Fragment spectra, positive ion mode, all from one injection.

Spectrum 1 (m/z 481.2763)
55.0545[54] [C4H7+], 57.0702[55] [C4H9+], 67.0543[60] [C5H7+], 69.0699[69] [C5H9+], 71.0856[56] [C5H11+], 79.0541[22] [C6H7+], 81.0698[97] [C6H9+], 83.0854[107] [C6H11+], 85.1011[27] [C6H13+], 93.0698[44] [C7H9+], 95.0491[42] [C6H7O+], 95.0855[83] [C7H11+], 97.0649[40] [C6H9O+], 97.1011[145] [C7H13+], 99.0440[31] [C5H7O2+], 107.0855[55] [C8H11+], 109.1012[49] [C8H13+], 111.0802[35] [C7H11O+], 121.1011[64] [C9H13+], 123.1165[42] [C9H15+], 125.0596[43] [C7H9O2+], 125.0959[156], 135.1167[45] [C10H15+], 137.0595[21] [C8H9O2+], 137.0962[21] [C9H13O+], 149.1321[23] [C11H17+], 153.0912[27] [C9H13O2+], 161.0961[27] [C11H13O+], 189.1121[74] [C9H17O4+], 207.1016[59] [C12H15O3+], 225.1118[44] [C12H17O4+], 227.1282[32] [C12H19O4+], 237.2213[25] [C16H29O+], 245.1380[27] [C12H21O5+], 425.2141[35] [C20H34NaO8+ (loss of C4H8)], 481.2769[999] [precursor]
-> C24H42NaO8+; most likely C24H42O8 as [M+Na]+. No structure assigned. Another ion of the same compound would help confirm this. Elutes at 8.2 min.

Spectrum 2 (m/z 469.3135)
55.0181[28] [C3H3O+], 55.0544[23] [C4H7+], 57.0701[65] [C4H9+], 67.0543[36] [C5H7+], 69.0700[74] [C5H9+], 71.0855[66] [C5H11+], 81.0698[97] [C6H9+], 83.0855[63] [C6H11+], 85.1011[42] [C6H13+], 93.0699[36] [C7H9+], 95.0855[119] [C7H11+], 97.0648[382] [C6H9O+], 97.1012[54] [C7H13+], 107.0853[36] [C8H11+], 109.1012[97] [C8H13+], 111.0803[52] [C7H11O+], 111.1166[23] [C8H15+], 121.1012[48] [C9H13+], 123.1166[46] [C9H15+], 125.0599[29] [C7H9O2+], 125.0957[22], 133.1010[21] [C10H13+], 135.1167[30] [C10H15+], 137.1322[41] [C10H17+], 139.0753[93] [C8H11O2+], 147.1167[18] [C11H15+], 149.1322[30] [C11H17+], 161.1319[20] [C12H17+], 189.1632[26] [C14H21+], 203.1792[41] [C15H23+], 313.2734[333] [C19H37O3+], 314.2775[37], 327.2881[20] [C20H39O3+], 409.3433[22], 451.3400[26], 469.3128[999] [precursor]
-> Tentative composition C24H46NaO7+. Elutes at 8.1 min.

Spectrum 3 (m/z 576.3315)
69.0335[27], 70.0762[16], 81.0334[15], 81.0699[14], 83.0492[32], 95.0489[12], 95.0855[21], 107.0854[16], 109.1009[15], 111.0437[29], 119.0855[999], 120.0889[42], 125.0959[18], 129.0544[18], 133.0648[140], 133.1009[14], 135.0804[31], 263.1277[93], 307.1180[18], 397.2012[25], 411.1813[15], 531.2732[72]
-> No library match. Tentative formulas, best first: C35H46NO6+ (92% of fragment height). Under C35H46NO6+: fragment formulas: 531.2732 C33H39O6+, 263.1277 C15H19O4+, 133.0648 C9H9O+, 119.0855 C9H11+. Elutes at 8.2 min.

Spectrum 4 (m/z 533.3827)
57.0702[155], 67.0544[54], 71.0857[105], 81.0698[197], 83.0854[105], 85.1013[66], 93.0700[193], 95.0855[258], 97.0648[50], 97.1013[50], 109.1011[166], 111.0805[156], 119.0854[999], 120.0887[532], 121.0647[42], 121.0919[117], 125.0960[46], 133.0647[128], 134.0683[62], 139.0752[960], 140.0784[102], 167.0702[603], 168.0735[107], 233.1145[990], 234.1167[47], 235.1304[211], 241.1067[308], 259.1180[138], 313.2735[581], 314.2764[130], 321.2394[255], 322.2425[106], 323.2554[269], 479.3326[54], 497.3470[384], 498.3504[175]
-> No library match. No formula scored well. Low-mass fragments fit 119.0854 C9H11+, 111.0805 C7H11O+, 109.1011 C8H13+, 97.1013 C7H13+, 95.0855 C7H11+, 93.0700 C7H9+, 85.1013 C6H13+, 83.0854 C6H11+, 81.0698 C6H9+, 71.0857 C5H11+, 67.0544 C5H7+, 57.0702 C4H9+. Elutes at 8.1 min.

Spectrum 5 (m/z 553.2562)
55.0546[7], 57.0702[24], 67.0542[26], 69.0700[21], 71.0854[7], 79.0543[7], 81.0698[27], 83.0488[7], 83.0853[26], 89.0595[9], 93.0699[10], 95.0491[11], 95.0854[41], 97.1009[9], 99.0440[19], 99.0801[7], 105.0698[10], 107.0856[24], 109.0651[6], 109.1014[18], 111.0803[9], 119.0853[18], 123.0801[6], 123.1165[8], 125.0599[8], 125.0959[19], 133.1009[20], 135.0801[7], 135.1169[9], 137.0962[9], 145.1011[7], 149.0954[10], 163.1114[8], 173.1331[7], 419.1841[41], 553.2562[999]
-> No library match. Tentative formulas, best first: C28H42O9P+ (100% of fragment height). Low-mass fragments fit 163.1114 C11H15O+, 145.1011 C11H13+, 137.0962 C9H13O+, 135.1169 C10H15+, 135.0801 C9H11O+, 133.1009 C10H13+, 125.0599 C7H9O2+, 123.1165 C9H15+, 123.0801 C8H11O+, 119.0853 C9H11+, 111.0803 C7H11O+, 109.1014 C8H13+, 109.0651 C7H9O+, 107.0856 C8H11+, 105.0698 C8H9+, 99.0801 C6H11O+, 99.0440 C5H7O2+, 97.1009 C7H13+, 95.0854 C7H11+, 95.0491 C6H7O+, 93.0699 C7H9+, 89.0595 C4H9O2+, 83.0853 C6H11+, 83.0488 C5H7O+, 81.0698 C6H9+, 79.0543 C6H7+, 71.0854 C5H11+, 69.0700 C5H9+, 67.0542 C5H7+, 57.0702 C4H9+, 55.0546 C4H7+. Often a marker: 89.0595 (polyethylene glycol unit); isomers are possible. Elutes at 8.2 min.

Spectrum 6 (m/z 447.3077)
57.0703[26] [C4H9+], 67.0544[18], 69.0698[49] [C5H9+], 70.0173[63], 71.0856[52] [C5H11+], 81.0698[70] [C6H9+], 83.0856[21], 85.1012[17], 93.0697[30] [C7H9+], 95.0487[19], 95.0855[86] [C7H11+], 97.1010[19], 105.0698[19], 107.0854[65] [C8H11+], 109.1009[23], 111.0802[25] [C7H11O+], 119.0856[17], 121.1013[23] [C9H13+], 123.0802[18], 133.1012[29] [C10H13+], 135.1168[23], 145.1010[16], 147.1170[18], 149.0231[26] [C8H5O3+], 149.0576[109] [C7H10NaO2+], 149.0955[18], 149.1326[18], 171.1379[59] [C10H19O2+], 175.1108[15], 191.1054[24], 293.1638[15], 321.2396[583] [C18H34NaO3+], 322.2425[87], 411.3666[16], 429.3360[65], 447.3070[999] [precursor]
-> C25H44NaO5+; most likely C25H44O5 as [M+Na]+. No structure assigned. Elutes at 8.2 min.

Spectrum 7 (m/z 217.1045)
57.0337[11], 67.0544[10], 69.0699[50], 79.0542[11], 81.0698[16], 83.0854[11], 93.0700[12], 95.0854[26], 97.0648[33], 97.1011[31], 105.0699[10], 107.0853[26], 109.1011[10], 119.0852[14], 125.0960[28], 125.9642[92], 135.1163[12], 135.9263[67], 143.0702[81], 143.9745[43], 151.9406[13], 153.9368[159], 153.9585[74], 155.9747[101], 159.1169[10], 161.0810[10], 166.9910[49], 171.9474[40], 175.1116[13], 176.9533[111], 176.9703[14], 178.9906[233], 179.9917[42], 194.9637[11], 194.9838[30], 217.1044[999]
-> Tentative composition C8H18NaO5+. This scan alone may not settle the call. Elutes at 8.2 min.

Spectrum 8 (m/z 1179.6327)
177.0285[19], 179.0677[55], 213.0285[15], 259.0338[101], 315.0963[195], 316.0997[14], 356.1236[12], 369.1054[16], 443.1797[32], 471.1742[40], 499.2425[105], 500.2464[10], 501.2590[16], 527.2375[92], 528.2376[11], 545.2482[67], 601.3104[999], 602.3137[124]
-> The ion is C56H102NaO20P2+. Another ion of the same compound would help confirm this. Some main peaks are unassigned, so the spectrum may be mixed. Elutes at 8.2 min.

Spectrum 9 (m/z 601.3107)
177.0286[49] [C4H11NaO4P+], 179.0678[187] [C8H12NaO3+], 213.0285[55] [C7H11NaO4P+], 215.0442[23] [C7H13NaO4P+], 220.0942[9], 231.0387[11], 241.0237[15], 259.0340[228] [C8H13NaO6P+], 260.0380[8], 287.1013[19] [C11H21NaO5P+], 300.0604[9], 315.0964[406] [C12H21NaO6P+], 316.0999[26], 356.1230[15], 369.1073[25] [C15H23NaO7P+], 371.1226[13], 387.1188[7], 397.1017[10], 397.1744[15], 399.1909[12], 425.1690[22] [C19H31NaO7P+], 427.1854[15], 443.1801[55] [C19H33NaO8P+], 444.1835[8], 445.1964[13], 453.1649[9], 471.1748[67] [C20H33NaO9P+], 472.1765[8], 499.2428[185] [C23H41NaO8P+], 500.2460[26], 501.2584[25] [C23H43NaO8P+], 527.2380[139] [C24H41NaO9P+ (loss of C4H10O)], 528.2404[20], 545.2485[90] [C24H43NaO10P+ (loss of C4H8)], 546.2531[12], 601.3108[999] [precursor]
-> C28H51NaO10P+; most likely C28H51O10P as [M+Na]+. No structure assigned. Elutes at 8.2 min.

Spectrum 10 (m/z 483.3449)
55.0546[192] [C4H7+], 57.0701[302] [C4H9+], 67.0543[180] [C5H7+], 69.0699[289] [C5H9+], 71.0856[210] [C5H11+], 81.0699[535] [C6H9+], 83.0854[372] [C6H11+], 85.1011[181] [C6H13+], 95.0854[655] [C7H11+], 97.1012[390] [C7H13+], 107.0855[413] [C8H11+], 109.1012[496] [C8H13+], 119.0855[236] [C9H11+], 121.1012[387] [C9H13+], 123.1167[350] [C9H15+], 125.0959[347], 131.0856[181] [C10H11+], 133.1013[223] [C10H13+], 135.1168[328] [C10H15+], 145.1008[335] [C11H13+], 147.1166[246] [C11H15+], 149.1327[248] [C11H17+], 159.1167[849] [C12H15+], 161.1324[175] [C12H17+], 187.1484[456] [C14H19+], 189.1122[202] [C9H17O4+], 189.1638[268] [C14H21+], 191.1792[999] [C14H23+], 201.1637[174] [C15H21+], 203.1792[336] [C15H23+], 215.1430[236] [C15H19O+], 217.1949[307] [C16H25+], 219.1380[395] [C14H19O2+], 233.1536[879] [C15H21O2+], 247.1691[461] [C16H23O2+], 423.3232[269] [C27H44NaO2+ (loss of C2H4O2)]
-> Tentative composition C29H48NaO4+. Another ion of the same compound would help confirm this. Elutes at 8.1 min.

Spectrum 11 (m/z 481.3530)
55.0545[267] [C4H7+], 57.0702[209] [C4H9+], 67.0542[352] [C5H7+], 69.0699[337] [C5H9+], 71.0493[86] [C4H7O+], 71.0855[171] [C5H11+], 79.0541[153] [C6H7+], 81.0699[469] [C6H9+], 83.0492[88] [C5H7O+], 83.0855[472] [C6H11+], 85.1012[113] [C6H13+], 89.0598[134], 93.0698[213] [C7H9+], 95.0492[139] [C6H7O+], 95.0854[419] [C7H11+], 97.0649[125] [C6H9O+], 97.1011[913] [C7H13+], 107.0855[322] [C8H11+], 109.0647[103] [C7H9O+], 109.1011[261] [C8H13+], 111.0803[166] [C7H11O+], 121.1011[302] [C9H13+], 123.0806[83] [C8H11O+], 123.1166[148] [C9H15+], 125.0961[805], 133.1012[82] [C10H13+], 135.0807[113] [C9H11O+], 135.1170[244] [C10H15+], 153.0908[164] [C9H13O2+], 189.1121[652] [C9H17O4+], 207.1017[140] [C12H15O3+], 225.1118[111] [C12H17O4+], 227.1274[334] [C12H19O4+], 237.2214[98] [C16H29O+], 441.3340[103], 481.3546[999] [precursor]
-> Tentative composition C28H49O6+. Elutes at 8.2 min.

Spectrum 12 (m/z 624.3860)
55.0181[34], 57.0702[33], 95.0854[19], 101.0233[24], 109.1010[19], 145.0050[19], 152.9946[63] [C3H6O5P+], 162.9790[91] [C4H4O5P+], 180.9895[707] [C4H6O6P+], 191.0102[36], 199.0002[34], 216.9893[62] [C7H6O6P+], 219.0051[131] [C7H8O6P+], 222.0161[72] [C6H9NO6P+], 235.0000[383] [C7H8O7P+], 237.0520[155] [C8H14O6P+], 244.9843[176] [C8H6O7P+], 262.9949[999] [C8H8O8P+], 263.9984[43], 275.0681[35], 291.0623[37], 293.1147[86] [C12H22O6P+], 304.0212[56], 319.0574[214] [C12H16O8P+], 337.0681[26], 347.1247[22], 349.1769[49] [C16H30O6P+], 375.1200[140], 376.1231[17], 393.1310[89], 449.1931[358], 450.1963[41], 505.2560[128], 506.2591[20], 523.2660[74] [C24H44O10P+], 579.3292[112] [C28H52O10P+ (loss of C2H7N)]
-> Tentative composition C30H59NO10P+. Elutes at 8.2 min.

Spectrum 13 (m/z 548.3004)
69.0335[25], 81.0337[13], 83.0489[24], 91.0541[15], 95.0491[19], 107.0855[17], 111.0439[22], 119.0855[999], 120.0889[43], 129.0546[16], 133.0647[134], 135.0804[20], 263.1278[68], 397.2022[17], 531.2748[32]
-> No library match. Tentative formulas, best first: C33H42NO6+ (94% of fragment height). Under C33H42NO6+: fragment formulas: 263.1278 C15H19O4+, 133.0647 C9H9O+, 119.0855 C9H11+. Elutes at 8.2 min.

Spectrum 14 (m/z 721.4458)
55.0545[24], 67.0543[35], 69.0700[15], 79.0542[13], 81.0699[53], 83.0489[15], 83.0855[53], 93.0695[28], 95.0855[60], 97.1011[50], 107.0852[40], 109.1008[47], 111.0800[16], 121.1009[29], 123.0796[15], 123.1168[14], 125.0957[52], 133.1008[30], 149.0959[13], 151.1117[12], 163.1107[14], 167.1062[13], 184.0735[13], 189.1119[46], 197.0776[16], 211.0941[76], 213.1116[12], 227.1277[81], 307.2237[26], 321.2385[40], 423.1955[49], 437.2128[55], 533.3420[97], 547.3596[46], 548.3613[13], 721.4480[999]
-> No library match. No formula scored well. Low-mass fragments fit 151.1117 C10H15O+, 149.0959 C10H13O+, 133.1008 C10H13+, 123.1168 C9H15+, 121.1009 C9H13+, 111.0800 C7H11O+, 109.1008 C8H13+, 107.0852 C8H11+, 97.1011 C7H13+, 95.0855 C7H11+, 93.0695 C7H9+, 83.0855 C6H11+, 83.0489 C5H7O+, 81.0699 C6H9+, 79.0542 C6H7+, 69.0700 C5H9+, 67.0543 C5H7+, 55.0545 C4H7+. Elutes at 8.2 min.

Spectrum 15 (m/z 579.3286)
55.0181[48] [C3H3O+], 57.0701[41] [C4H9+], 101.0233[34], 134.9836[20], 145.0047[43] [C5H6O3P+], 152.9945[118] [C3H6O5P+], 162.9788[148] [C4H4O5P+], 180.9894[784] [C4H6O6P+], 181.9927[17], 188.9941[24], 191.0101[50] [C6H8O5P+], 199.0001[34], 207.0052[33], 216.9893[86] [C7H6O6P+], 219.0050[143] [C7H8O6P+], 222.0159[85], 234.9999[506] [C7H8O7P+], 236.0034[19], 237.0518[160] [C8H14O6P+], 244.9843[203] [C8H6O7P+], 262.9947[999] [C8H8O8P+], 263.9982[38], 275.0676[34], 291.0623[32], 293.1144[80] [C12H22O6P+], 304.0212[64], 319.0571[222], 337.0678[25], 347.1250[17], 349.1771[20], 375.1198[113], 393.1305[81] [C16H26O9P+], 449.1930[165] [C20H34O9P+], 450.1964[22], 505.2553[24], 523.2672[17]
-> Tentative composition C28H52O10P+. Elutes at 8.2 min.

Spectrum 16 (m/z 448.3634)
57.0701[350] [C4H9+], 69.0699[155] [C5H9+], 71.0855[257] [C5H11+], 81.0699[508] [C6H9+], 83.0489[89] [C5H7O+], 83.0855[279] [C6H11+], 85.1012[116] [C6H13+], 89.0592[105], 93.0698[136] [C7H9+], 95.0491[140] [C6H7O+], 95.0854[486] [C7H11+], 97.0649[129] [C6H9O+], 97.1012[149] [C7H13+], 105.0698[115] [C8H9+], 107.0855[300] [C8H11+], 109.1012[363] [C8H13+], 111.0806[143] [C7H11O+], 119.0854[127] [C9H11+], 121.1012[375] [C9H13+], 123.1168[139] [C9H15+], 125.0960[116], 131.0855[103] [C10H11+], 133.1014[137] [C10H13+], 143.0706[122] [C7H11O3+], 147.1166[128] [C11H15+], 149.0571[126], 151.1114[99] [C10H15O+], 159.1170[91] [C12H15+], 163.1479[122] [C12H19+], 171.1377[999] [C10H19O2+], 173.1319[119] [C13H17+], 199.1480[96] [C15H19+], 321.2400[965], 322.2428[353], 394.3548[94], 429.3370[136]
-> Tentative composition C24H50NO6+. Another ion of the same compound would help confirm this. Elutes at 8.2 min.

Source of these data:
Instrument: Q Exactive
Sample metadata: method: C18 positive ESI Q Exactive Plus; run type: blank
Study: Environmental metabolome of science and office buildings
